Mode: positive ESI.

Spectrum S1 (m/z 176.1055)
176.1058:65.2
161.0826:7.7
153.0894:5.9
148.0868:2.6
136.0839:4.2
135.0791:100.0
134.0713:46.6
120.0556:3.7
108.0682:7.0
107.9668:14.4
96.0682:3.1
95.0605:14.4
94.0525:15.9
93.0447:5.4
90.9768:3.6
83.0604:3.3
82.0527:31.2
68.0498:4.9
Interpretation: Fragments with one fitting formula: 134.0713 C7H8N3+. tR 7.5 min.

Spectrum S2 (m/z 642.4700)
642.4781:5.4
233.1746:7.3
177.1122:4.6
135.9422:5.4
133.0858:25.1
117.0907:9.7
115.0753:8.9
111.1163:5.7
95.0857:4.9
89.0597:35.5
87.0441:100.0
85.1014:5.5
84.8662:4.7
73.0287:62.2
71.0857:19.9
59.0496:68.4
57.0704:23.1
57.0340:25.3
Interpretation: Tentative formulas, best first: C32H69NO9P+ (score 0.35, explains 94%). Fragments with one fitting formula: 133.0858 C6H13O3+, 115.0753 C6H11O2+, 111.1163 C8H15+, 89.0597 C4H9O2+, 87.0441 C4H7O2+, 85.1014 C6H13+, 73.0287 C3H5O2+, 71.0857 C5H11+, 59.0496 C3H7O+, 57.0704 C4H9+, 57.0340 C3H5O+. tR 7.2 min.

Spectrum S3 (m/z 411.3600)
411.3613:100.0 [C29H47O+ precursor]
161.1331:2.7 [C12H17+]
149.1327:3.0 [C11H17+]
135.1165:3.7 [C10H15+]
133.1015:3.8 [C10H13+]
123.1167:3.0 [C9H15+]
123.0801:2.4 [C8H11O+]
121.1012:2.6 [C9H13+]
115.0756:2.8
110.8756:2.9
109.1013:9.1 [C8H13+]
109.0647:4.6 [C7H9O+]
107.0493:2.6 [C7H7O+]
97.1012:5.1 [C7H13+]
97.0650:2.7 [C6H9O+]
95.0857:5.5 [C7H11+]
93.0703:2.8 [C7H9+]
87.0440:12.8
83.0856:18.1 [C6H11+]
81.0702:27.3 [C6H9+]
69.0702:9.5 [C5H9+]
57.0704:2.8 [C4H9+]
Interpretation: Ion C29H47O+, likely [M+H]+ of C29H46O; structure open. Likely class: Steroids and steroid derivatives. Estimated probability 0.75. tR 7.3 min.
Possible structures (probability): Stigmasta-3,5-dien-7-one, CCC(CCC(C)C1CCC2C3C(=O)C=C4C=CCCC4(C)C3CCC12C)C(C)C as [M+H]+ 0.31 | CCC(CCC(C)C1CCC2C3C(=O)C=C4CC(O)CCC4(C)C3CCC12C)C(C)C as [M+H-H2O]+ 0.06 | Stigmasta-4,6-dien-3-one, CCC(CCC(C)C1CCC2C3C=CC4=CC(=O)CCC4(C)C3CCC12C)C(C)C as [M+H]+ 0.04 | other 0.59

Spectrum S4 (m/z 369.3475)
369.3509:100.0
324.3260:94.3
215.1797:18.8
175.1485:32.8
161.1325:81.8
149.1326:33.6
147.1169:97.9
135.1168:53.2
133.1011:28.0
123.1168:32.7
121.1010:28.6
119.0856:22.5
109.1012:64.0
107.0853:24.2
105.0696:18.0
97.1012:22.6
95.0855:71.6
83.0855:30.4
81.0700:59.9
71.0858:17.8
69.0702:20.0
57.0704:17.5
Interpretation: Tentative formulas, best first: C22H45N2O2+ (score 0.62, explains 97%). If right, neutral C22H44N2O2, [M+H]+. Assuming C22H45N2O2+: peaks explained: 324.3260 C21H42NO+, 175.1485 C13H19+, 161.1325 C12H17+, 149.1326 C11H17+, 147.1169 C11H15+, 135.1168 C10H15+, 133.1011 C10H13+, 123.1168 C9H15+, 121.1010 C9H13+, 119.0856 C9H11+, 109.1012 C8H13+, 107.0853 C8H11+, 105.0696 C8H9+, 97.1012 C7H13+, 95.0855 C7H11+, 83.0855 C6H11+, 81.0700 C6H9+, 71.0858 C5H11+, 69.0702 C5H9+, 57.0704 C4H9+. Losses from the precursor: CH3NO to 324.3260. tR 7.4 min.

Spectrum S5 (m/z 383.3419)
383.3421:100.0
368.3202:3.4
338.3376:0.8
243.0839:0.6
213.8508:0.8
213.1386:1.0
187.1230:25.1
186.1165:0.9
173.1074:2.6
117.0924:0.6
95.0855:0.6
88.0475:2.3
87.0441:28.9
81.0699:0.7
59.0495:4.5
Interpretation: Composition C26H43N2+; not identified further. tR 7.5 min.

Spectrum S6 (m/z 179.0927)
179.0929:15.5 [C8H11N4O+ precursor]
162.1022:3.9
161.0823:3.5
138.1025:3.2
138.0661:3.9
137.0822:90.6 [C6H9N4+]
136.0867:4.5 [C7H10N3+]
121.0649:3.5
120.0523:13.9
119.0492:100.0
110.0714:6.1 [C5H8N3+]
97.0759:3.1
96.0557:5.2 [C4H6N3+]
95.0604:22.2 [C5H7N2+]
92.0576:3.8
91.0543:25.1
68.0498:3.3
59.0689:2.9
58.0656:40.5 [C3H8N+]
Interpretation: Composition C8H11N4O+; not identified further. Estimated probability 0.99. tR 7.5 min.

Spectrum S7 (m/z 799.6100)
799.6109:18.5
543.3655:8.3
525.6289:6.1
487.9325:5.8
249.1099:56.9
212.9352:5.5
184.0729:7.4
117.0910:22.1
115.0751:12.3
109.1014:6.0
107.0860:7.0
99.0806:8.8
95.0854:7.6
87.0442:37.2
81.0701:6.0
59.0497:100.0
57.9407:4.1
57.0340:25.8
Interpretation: Fragments with one fitting formula: 117.0910 C6H13O2+, 109.1014 C8H13+, 107.0860 C8H11+, 99.0806 C6H11O+, 95.0854 C7H11+, 87.0442 C4H7O2+, 81.0701 C6H9+, 59.0497 C3H7O+, 57.0340 C3H5O+. tR 7.6 min.

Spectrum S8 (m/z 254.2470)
254.2480:100.0 [C16H32NO+ precursor]
252.1590:3.4
241.1916:3.2
212.2376:48.3 [C14H30N+]
125.1323:8.0 [C9H17+]
111.1168:7.9 [C8H15+]
109.1006:3.5 [C8H13+]
97.1012:27.0 [C7H13+]
97.0650:6.3 [C6H9O+]
95.0853:3.7 [C7H11+]
87.0440:3.9
85.1013:4.1 [C6H13+]
83.0857:33.7 [C6H11+]
71.0859:4.6 [C5H11+]
69.0703:40.0 [C5H9+]
60.0448:20.3 [C2H6NO+]
57.0703:21.9 [C4H9+]
55.0547:13.9 [C4H7+]
Interpretation: Ion C16H32NO+, likely [M+H]+ of C16H31NO; structure open. Estimated probability 0.80. tR 7.6 min.

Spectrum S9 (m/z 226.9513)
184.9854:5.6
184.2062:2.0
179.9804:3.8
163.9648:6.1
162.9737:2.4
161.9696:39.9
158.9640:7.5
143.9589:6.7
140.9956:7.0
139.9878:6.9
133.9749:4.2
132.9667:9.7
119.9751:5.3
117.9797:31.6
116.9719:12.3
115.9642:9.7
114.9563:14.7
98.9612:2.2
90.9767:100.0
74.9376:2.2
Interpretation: Reads as inorganic or metal-containing ion. Estimated probability 0.80. tR 7.3 min.

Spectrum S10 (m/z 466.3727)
447.3491:8.1
421.3529:9.4 [C23H49O6+]
341.3054:7.7 [C21H41O3+]
267.1424:5.5
239.1487:75.5 [C10H23O6+]
230.7572:4.7
195.1215:5.2
183.0417:29.5
177.1125:6.8
176.1146:5.8
155.0107:10.8
151.0968:5.9 [C6H15O4+]
133.0861:74.3
107.0842:4.1
89.0598:100.0
87.0441:9.2 [C4H7O2+]
85.1013:28.3 [C6H13+]
81.0704:4.0
73.0288:58.6 [C3H5O2+]
71.0894:7.6
71.0860:44.1 [C5H11+]
57.0704:44.3 [C4H9+]
Interpretation: Ion C24H52NO7+, likely [M+NH4]+ of C24H48O7; structure open. Likely class: Carboxylic acids and derivatives. A better scan would help confirm this. Estimated probability 0.82. tR 7.5 min.
Possible structures for C24H48O7 [M+NH4]+ (probability): CCCCCCCCCCCCCC(=O)OCCOCCOCCOCCOCCO 0.06 | CCCCCCCCCCCCCOCCOCCOCCOCCOCCOC=O (in silico) 0.05 | CCCCCCCCCCCCOCCOCCOCCOCCOCCOC(C)=O 0.03 | other 0.86

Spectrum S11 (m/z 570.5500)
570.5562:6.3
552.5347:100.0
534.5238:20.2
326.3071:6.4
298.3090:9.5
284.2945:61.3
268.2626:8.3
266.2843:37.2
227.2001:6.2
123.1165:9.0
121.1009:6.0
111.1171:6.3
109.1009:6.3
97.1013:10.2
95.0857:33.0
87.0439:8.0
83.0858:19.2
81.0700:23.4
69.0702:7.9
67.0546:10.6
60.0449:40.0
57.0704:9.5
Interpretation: Fragments with one fitting formula: 123.1165 C9H15+, 121.1009 C9H13+, 111.1171 C8H15+, 109.1009 C8H13+, 97.1013 C7H13+, 95.0857 C7H11+, 87.0439 C4H7O2+, 83.0858 C6H11+, 81.0700 C6H9+, 69.0702 C5H9+, 67.0546 C5H7+, 60.0449 C2H6NO+, 57.0704 C4H9+. tR 7.5 min.

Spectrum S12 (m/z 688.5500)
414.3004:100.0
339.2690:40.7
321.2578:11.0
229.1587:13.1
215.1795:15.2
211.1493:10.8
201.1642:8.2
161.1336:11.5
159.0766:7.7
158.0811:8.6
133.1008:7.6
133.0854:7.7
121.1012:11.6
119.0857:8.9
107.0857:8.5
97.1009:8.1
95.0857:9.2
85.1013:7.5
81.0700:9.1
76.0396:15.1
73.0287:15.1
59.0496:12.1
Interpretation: Fragments with one fitting formula: 159.0766 C6H11N2O3+, 158.0811 C7H12NO3+, 133.1008 C10H13+, 121.1012 C9H13+, 119.0857 C9H11+, 107.0857 C8H11+, 97.1009 C7H13+, 95.0857 C7H11+, 85.1013 C6H13+, 81.0700 C6H9+, 76.0396 C2H6NO2+, 73.0287 C3H5O2+, 59.0496 C3H7O+. tR 7.3 min.

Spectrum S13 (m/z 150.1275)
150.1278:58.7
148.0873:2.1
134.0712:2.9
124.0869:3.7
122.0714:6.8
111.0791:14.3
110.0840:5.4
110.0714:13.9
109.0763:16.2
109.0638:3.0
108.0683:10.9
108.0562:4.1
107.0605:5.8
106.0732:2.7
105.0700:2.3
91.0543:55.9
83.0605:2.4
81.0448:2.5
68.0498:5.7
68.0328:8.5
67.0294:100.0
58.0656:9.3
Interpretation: Composition C10H16N+; not identified further. Some main peaks are unassigned, so the spectrum may be mixed. tR 7.2 min.

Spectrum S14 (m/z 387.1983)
387.1989:100.0 [C17H32NaO8+ precursor]
368.3886:11.6
341.1936:16.7 [C16H30NaO6+]
334.1483:2.7
285.3069:3.3
283.1511:5.1 [C13H24NaO5+]
225.2453:2.8
215.1834:2.7
190.9467:3.1
133.0861:5.1 [C6H13O3+]
121.1004:3.0 [C9H13+]
95.0855:6.6 [C7H11+]
89.0596:4.3 [C4H9O2+]
87.0440:3.8 [C4H7O2+]
81.0700:2.7 [C6H9+]
66.9244:2.3
64.9776:2.8
60.0449:10.7
57.0704:3.9 [C4H9+]
Interpretation: Ion C17H32NaO8+, likely [M+Na]+ of C17H32O8; structure open. This ion alone may not settle the call. Estimated probability 0.84. tR 7.2 min.

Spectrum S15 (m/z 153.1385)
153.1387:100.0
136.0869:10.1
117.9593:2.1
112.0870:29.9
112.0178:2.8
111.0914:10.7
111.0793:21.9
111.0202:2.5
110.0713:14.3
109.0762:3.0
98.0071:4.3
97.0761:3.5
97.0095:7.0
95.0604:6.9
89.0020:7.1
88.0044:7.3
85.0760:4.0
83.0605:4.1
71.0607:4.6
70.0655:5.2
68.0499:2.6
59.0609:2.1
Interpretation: Composition C9H17N2+; not identified further. This ion alone may not settle the call. tR 7.5 min.

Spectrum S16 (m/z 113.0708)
113.0710:38.5 [C5H9N2O+ precursor]
98.0073:3.9
97.0763:3.2
96.0808:10.0
95.0605:6.3 [C5H7N2+]
89.0021:3.8
85.0761:3.8
83.0605:100.0 [C4H7N2+]
72.0810:7.0
72.0447:2.3
71.0607:14.1 [C3H7N2+]
70.0655:13.2 [C4H8N+]
70.0529:3.5
69.0451:11.7 [C3H5N2+]
68.0499:2.7
60.0448:2.6
58.0656:3.0
54.0344:12.3 [C3H4N+]
Interpretation: Ion C5H9N2O+, likely [M+H]+ of C5H8N2O; structure open. Estimated probability 0.77. tR 7.3 min.

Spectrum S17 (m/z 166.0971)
166.0974:32.4 [C8H12N3O+ precursor]
150.1026:2.5
148.0868:8.3 [C8H10N3+]
138.1024:3.8
125.0822:61.5
124.0869:100.0 [C6H10N3+]
123.0919:3.1
123.0745:2.5
123.0665:2.6
122.0712:43.0 [C6H8N3+]
120.0804:2.1
107.0603:6.7 [C6H7N2+]
97.0760:3.2
95.0603:2.1
83.0605:18.7 [C4H7N2+]
81.0448:2.6
59.0607:2.7
Interpretation: Ion C8H12N3O+, likely [M+H]+ of C8H11N3O; structure open. Estimated probability 0.88. tR 7.2 min.
Possible structures for C8H11N3O [M+H]+ (probability): N-[(2-methylpyrimidin-4-yl)methyl]acetamide, CC(=O)NCc1ccnc(C)n1 0.05 | CC(=O)Cc1cnc(C)nc1N (in silico) 0.05 | Cc1ncc(CCC=O)c(N)n1 (in silico) 0.03 | other 0.87

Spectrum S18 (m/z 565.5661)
565.5666:11.3 [C36H73N2O2+ precursor]
327.3365:23.1 [C20H43N2O+]
311.3126:5.9
310.3094:98.1 [C20H40NO+]
309.3257:31.7 [C20H41N2+]
299.3048:24.4 [C18H39N2O+]
283.2819:5.4
282.2784:100.0 [C18H36NO+]
281.2946:30.6 [C18H37N2+]
Interpretation: [M+H]+ of C36H72N2O2; probably N-[2-(hexadecanoylamino)ethyl]octadecanamide, CCCCCCCCCCCCCCCCCC(=O)NCCNC(=O)CCCCCCCCCCCCCCC or a near isomer. Likely class: Fatty Acyls. Estimated probability 0.73. tR 7.2 min.
Possible structures for C36H72N2O2 [M+H]+ (probability): N-[2-(hexadecanoylamino)ethyl]octadecanamide, CCCCCCCCCCCCCCCCCC(=O)NCCNC(=O)CCCCCCCCCCCCCCC 0.73 | other 0.27

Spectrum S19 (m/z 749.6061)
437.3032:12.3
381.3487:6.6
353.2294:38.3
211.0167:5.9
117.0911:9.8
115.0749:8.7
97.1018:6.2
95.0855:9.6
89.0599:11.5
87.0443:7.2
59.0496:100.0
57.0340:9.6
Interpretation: Fragments with one fitting formula: 117.0911 C6H13O2+, 97.1018 C7H13+, 95.0855 C7H11+, 89.0599 C4H9O2+, 87.0443 C4H7O2+, 59.0496 C3H7O+, 57.0340 C3H5O+. tR 7.4 min.

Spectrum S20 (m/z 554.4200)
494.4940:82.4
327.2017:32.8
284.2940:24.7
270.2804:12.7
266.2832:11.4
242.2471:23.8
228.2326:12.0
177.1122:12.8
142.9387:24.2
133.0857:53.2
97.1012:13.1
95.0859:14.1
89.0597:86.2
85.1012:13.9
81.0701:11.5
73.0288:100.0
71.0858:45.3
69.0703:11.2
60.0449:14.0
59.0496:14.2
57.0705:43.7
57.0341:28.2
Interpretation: Fragments with one fitting formula: 97.1012 C7H13+, 95.0859 C7H11+, 89.0597 C4H9O2+, 85.1012 C6H13+, 81.0701 C6H9+, 73.0288 C3H5O2+, 71.0858 C5H11+, 69.0703 C5H9+, 60.0449 C2H6NO+, 59.0496 C3H7O+, 57.0705 C4H9+, 57.0341 C3H5O+. tR 7.5 min.

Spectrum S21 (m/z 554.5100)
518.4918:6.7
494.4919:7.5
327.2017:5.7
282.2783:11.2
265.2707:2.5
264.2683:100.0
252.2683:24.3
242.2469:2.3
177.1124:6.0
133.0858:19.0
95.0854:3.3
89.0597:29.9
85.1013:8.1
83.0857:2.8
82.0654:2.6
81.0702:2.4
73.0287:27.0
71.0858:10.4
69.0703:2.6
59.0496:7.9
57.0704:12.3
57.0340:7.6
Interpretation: Fragments with one fitting formula: 133.0858 C6H13O3+, 89.0597 C4H9O2+, 85.1013 C6H13+, 73.0287 C3H5O2+, 71.0858 C5H11+, 59.0496 C3H7O+, 57.0704 C4H9+, 57.0340 C3H5O+. tR 7.3 min.

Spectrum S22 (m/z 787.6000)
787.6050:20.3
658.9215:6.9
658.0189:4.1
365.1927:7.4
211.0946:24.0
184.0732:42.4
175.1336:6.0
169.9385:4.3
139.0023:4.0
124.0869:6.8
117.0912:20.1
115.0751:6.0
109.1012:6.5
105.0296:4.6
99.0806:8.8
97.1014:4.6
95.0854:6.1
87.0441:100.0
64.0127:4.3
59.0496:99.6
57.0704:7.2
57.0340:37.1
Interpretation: Tentative composition C44H85NO8P+. The selected precursor is its M+1 isotope peak. Estimated probability 0.57. tR 7.5 min.

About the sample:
Organism: Homo sapiens
Mass spectrometer: Q Exactive
Study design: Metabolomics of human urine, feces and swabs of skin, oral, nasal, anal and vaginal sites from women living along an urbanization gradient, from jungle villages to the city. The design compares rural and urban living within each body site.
Extract: ethanol-water (9:1)
Method: C18 positive ESI, Q Exactive
Material: feces
Clinical group: healthy
Study: Amerindians UrbanizationGradient
